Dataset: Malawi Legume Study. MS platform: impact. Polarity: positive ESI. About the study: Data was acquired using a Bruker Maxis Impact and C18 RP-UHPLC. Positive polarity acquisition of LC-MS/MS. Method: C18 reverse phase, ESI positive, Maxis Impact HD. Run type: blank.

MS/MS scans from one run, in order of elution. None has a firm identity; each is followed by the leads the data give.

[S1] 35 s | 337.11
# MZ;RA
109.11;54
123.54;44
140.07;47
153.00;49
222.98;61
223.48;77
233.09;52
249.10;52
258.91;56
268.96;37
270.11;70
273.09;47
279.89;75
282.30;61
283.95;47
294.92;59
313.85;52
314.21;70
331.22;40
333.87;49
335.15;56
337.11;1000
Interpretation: Ion formula C18H18NaO5+; adduct and structure open. This ion alone may not settle the call.

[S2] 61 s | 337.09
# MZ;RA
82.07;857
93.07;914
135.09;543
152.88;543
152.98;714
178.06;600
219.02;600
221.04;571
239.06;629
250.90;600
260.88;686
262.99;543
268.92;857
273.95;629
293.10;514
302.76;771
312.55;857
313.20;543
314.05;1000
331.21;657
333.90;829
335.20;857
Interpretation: Ion formula probably C16H17O8+. This ion alone may not settle the call.

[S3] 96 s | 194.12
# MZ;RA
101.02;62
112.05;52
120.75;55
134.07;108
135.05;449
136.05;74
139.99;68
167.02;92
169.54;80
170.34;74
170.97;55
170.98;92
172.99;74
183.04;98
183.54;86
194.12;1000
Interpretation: Ion formula C11H16NO2+; adduct and structure open. A better scan would help confirm this.

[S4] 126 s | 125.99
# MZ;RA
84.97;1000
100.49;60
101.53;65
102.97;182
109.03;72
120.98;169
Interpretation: Reads as iron adduct ion (FeC3H6N2+). A better scan would help confirm this. Estimated probability 0.65.

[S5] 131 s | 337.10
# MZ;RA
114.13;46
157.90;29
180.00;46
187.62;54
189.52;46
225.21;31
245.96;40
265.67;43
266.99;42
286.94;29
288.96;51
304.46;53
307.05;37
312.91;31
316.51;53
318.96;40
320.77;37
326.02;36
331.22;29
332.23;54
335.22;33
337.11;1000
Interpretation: Ion formula probably C18H18NaO5+. This ion alone may not settle the call.

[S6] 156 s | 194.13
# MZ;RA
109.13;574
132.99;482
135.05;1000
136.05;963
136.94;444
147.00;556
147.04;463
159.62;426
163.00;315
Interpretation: Ion formula probably C12H17O2+. What was isolated is the M+1 isotope of that ion.

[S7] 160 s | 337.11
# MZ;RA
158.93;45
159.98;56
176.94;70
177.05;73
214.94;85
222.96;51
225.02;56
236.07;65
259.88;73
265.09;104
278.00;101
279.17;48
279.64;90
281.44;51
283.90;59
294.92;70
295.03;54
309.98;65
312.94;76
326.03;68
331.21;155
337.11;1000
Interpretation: Ion formula C18H18NaO5+; adduct and structure open. This ion alone may not settle the call.

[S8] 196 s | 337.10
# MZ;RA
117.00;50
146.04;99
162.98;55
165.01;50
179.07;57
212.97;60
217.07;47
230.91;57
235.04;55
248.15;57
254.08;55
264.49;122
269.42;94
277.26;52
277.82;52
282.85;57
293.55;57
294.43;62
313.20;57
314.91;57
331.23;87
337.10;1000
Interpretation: Ion formula C18H18NaO5+; adduct and structure open. This ion alone may not settle the call.

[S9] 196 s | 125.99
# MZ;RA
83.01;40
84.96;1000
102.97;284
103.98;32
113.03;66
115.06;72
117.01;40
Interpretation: Reads as inorganic or metal-containing ion. A better scan would help confirm this. Estimated probability 0.53.

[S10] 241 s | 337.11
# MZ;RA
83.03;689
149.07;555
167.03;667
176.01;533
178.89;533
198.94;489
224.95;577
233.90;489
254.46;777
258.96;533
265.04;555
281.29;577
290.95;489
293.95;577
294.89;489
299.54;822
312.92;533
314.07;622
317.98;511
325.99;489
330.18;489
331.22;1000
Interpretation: Ion formula probably C17H18N2NaO4+. This ion alone may not settle the call.

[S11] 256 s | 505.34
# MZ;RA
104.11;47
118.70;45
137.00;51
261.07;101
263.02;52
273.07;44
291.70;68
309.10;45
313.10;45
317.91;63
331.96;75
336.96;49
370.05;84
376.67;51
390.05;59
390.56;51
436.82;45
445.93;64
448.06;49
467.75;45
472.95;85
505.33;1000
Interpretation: Ion formula C24H50NaO9+; adduct and structure open. This ion alone may not settle the call.

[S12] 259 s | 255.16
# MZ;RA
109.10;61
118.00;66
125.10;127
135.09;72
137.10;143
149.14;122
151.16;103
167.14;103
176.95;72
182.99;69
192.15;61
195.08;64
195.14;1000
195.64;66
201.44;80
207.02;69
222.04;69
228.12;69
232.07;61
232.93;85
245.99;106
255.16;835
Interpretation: Ion formula probably C14H23O4+. A better scan would help confirm this. Estimated probability 0.72.

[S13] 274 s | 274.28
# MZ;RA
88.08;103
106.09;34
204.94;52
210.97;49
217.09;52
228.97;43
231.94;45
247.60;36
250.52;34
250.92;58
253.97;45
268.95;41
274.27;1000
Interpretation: Ion formula C16H36NO2+; adduct and structure open. A better scan would help confirm this.

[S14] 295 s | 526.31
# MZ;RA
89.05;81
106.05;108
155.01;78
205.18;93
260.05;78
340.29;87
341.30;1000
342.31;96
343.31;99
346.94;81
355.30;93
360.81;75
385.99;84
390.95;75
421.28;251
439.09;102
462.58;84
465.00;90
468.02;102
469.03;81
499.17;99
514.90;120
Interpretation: Ion formula probably C24H49NO9P+. A better scan would help confirm this. Estimated probability 0.77.

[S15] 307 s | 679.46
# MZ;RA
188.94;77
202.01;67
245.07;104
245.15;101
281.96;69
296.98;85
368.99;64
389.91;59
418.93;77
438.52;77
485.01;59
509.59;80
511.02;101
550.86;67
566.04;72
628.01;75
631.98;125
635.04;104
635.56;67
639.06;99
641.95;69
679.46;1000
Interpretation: Ion formula probably C33H68NaO12+. This ion alone may not settle the call.
